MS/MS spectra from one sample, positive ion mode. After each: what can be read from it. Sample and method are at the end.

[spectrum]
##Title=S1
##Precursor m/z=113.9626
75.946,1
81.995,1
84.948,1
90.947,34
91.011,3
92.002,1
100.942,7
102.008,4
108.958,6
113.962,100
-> Reads as inorganic or metal-containing ion. This scan alone may not settle the call. Confidence 0.77. It comes off at 894 s.

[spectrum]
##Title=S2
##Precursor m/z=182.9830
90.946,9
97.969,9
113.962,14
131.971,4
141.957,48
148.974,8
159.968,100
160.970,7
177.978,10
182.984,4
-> Reads as inorganic or metal-containing ion. Confidence 0.80. It comes off at 894 s.

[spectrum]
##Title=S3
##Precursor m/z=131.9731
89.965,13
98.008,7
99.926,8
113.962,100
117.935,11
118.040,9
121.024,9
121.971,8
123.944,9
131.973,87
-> Likely iron adduct ion: FeC2H6NO2+. This scan alone may not settle the call. Confidence 0.95. It comes off at 896 s.

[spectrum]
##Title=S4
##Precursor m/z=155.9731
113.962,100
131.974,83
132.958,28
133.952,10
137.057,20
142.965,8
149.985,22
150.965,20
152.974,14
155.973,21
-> Likely iron adduct ion: FeC4H6NO2+. Confidence 0.97. It comes off at 897 s.

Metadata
Sample origin: Citrus sinensis
Instrument: maXis 4G
Sample metadata: extract: ethanol (100%); material: leaf
Title: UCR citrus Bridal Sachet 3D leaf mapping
